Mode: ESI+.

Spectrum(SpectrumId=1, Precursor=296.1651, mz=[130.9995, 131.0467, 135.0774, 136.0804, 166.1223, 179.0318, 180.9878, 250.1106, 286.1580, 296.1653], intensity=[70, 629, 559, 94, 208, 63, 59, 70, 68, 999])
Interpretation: Tentative composition C19H22NO2+. A better scan would help confirm this. RT 5.7 min.

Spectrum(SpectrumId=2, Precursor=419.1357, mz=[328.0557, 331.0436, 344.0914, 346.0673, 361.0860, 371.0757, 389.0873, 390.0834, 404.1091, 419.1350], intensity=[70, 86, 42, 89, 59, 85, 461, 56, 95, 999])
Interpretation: [M+H]+ of C21H22O9; a weak lead is COc1ccc(-c2oc3c(OC)c(OC)c(OC)c(O)c3c(=O)c2OC)cc1OC or something close to it. Class: Flavonoids. Confidence 0.58. RT 5.7 min.
Annotated peaks: 331.0436 C16H11O8+ (C5H12O lost) | 371.0757 C19H15O8+ (C2H8O lost) | 389.0873 C19H17O9+ (C2H6 lost) | 419.1350 C21H23O9+ (precursor)

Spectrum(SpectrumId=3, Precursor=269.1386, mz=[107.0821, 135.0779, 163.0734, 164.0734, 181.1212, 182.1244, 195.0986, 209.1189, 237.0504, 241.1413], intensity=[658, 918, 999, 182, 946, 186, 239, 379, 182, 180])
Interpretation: Composition C14H21O5+; not identified further. A better scan would help confirm this. RT 5.7 min.

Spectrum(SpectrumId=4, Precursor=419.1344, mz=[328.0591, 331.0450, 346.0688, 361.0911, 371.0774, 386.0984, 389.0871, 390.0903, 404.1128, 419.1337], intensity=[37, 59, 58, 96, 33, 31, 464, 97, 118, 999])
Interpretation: [M+H]+ of C21H22O9; a weak lead is 7-Hydroxy-3,3',4',5,6,8-hexamethoxyflavone, COc1ccc(-c2oc3c(OC)c(O)c(OC)c(OC)c3c(=O)c2OC)cc1OC or something close to it. Class: Flavonoids. Confidence 0.53. RT 5.7 min.
Annotated peaks: 331.0450 C16H11O8+ (C5H12O lost) | 361.0911 C18H17O8+ (C3H6O lost) | 371.0774 C19H15O8+ (C2H8O lost) | 389.0871 C19H17O9+ (C2H6 lost) | 419.1337 C21H23O9+ (precursor)
Ranked candidates for C21H22O9 [M+H]+: 0.30 COc1ccc(-c2oc3c(OC)c(OC)c(OC)c(O)c3c(=O)c2OC)cc1OC | 0.07 Natsudaidain, COc1ccc(-c2oc3c(OC)c(OC)c(OC)c(OC)c3c(=O)c2O)cc1OC | 0.05 7-Hydroxy-3,3',4',5,6,8-hexamethoxyflavone, COc1ccc(-c2oc3c(OC)c(O)c(OC)c(OC)c3c(=O)c2OC)cc1OC | 0.03 Gardenin A, COc1cc(-c2cc(=O)c3c(O)c(OC)c(OC)c(OC)c3o2)cc(OC)c1OC | 0.55 none of these

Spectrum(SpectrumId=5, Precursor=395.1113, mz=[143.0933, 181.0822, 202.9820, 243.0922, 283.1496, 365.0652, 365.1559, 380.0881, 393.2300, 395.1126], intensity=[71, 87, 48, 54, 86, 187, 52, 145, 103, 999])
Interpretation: Tentative composition C20H20NaO7+. A better scan would help confirm this. RT 5.7 min.

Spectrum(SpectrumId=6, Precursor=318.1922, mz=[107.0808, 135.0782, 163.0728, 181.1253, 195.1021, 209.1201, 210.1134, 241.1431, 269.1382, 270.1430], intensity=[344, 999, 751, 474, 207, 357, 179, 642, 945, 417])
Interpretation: Composition C15H28NO6+; not identified further. A better scan would help confirm this. Much of the strong signal is not assigned to this ion. RT 5.7 min.

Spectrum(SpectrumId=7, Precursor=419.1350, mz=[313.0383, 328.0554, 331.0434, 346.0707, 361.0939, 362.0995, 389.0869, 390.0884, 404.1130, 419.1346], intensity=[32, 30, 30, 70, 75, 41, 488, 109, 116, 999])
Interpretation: [M+H]+ of C21H22O9; a weak lead is 7-Hydroxy-3,3',4',5,6,8-hexamethoxyflavone, COc1ccc(-c2oc3c(OC)c(O)c(OC)c(OC)c3c(=O)c2OC)cc1OC or something close to it. Class: Flavonoids. Confidence 0.53. RT 5.7 min.
Annotated peaks: 331.0434 C16H11O8+ (C5H12O lost) | 361.0939 C18H17O8+ (C3H6O lost) | 389.0869 C19H17O9+ (C2H6 lost) | 419.1346 C21H23O9+ (precursor)
Ranked candidates for C21H22O9 [M+H]+: 0.30 COc1ccc(-c2oc3c(OC)c(OC)c(OC)c(O)c3c(=O)c2OC)cc1OC | 0.07 Natsudaidain, COc1ccc(-c2oc3c(OC)c(OC)c(OC)c(OC)c3c(=O)c2O)cc1OC | 0.05 7-Hydroxy-3,3',4',5,6,8-hexamethoxyflavone, COc1ccc(-c2oc3c(OC)c(O)c(OC)c(OC)c3c(=O)c2OC)cc1OC | 0.03 Gardenin A, COc1cc(-c2cc(=O)c3c(O)c(OC)c(OC)c(OC)c3o2)cc(OC)c1OC | 0.55 none of these

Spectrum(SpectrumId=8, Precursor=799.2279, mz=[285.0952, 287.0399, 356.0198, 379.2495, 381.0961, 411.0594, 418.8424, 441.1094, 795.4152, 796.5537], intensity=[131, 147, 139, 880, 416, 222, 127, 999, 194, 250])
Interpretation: [2M+Na]+ of C20H20O8; a weak lead is Artemetin, COc1ccc(-c2oc3cc(OC)c(OC)c(O)c3c(=O)c2OC)cc1OC or something close to it. This ion alone may not settle the call. Confidence 0.55. RT 5.7 min.
Annotated peaks: 287.0399 C11H11O9+

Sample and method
Species: Citrus sinensis
MS platform: maXis 4G
Extract: ethanol (100%)
Material: leaf
Study: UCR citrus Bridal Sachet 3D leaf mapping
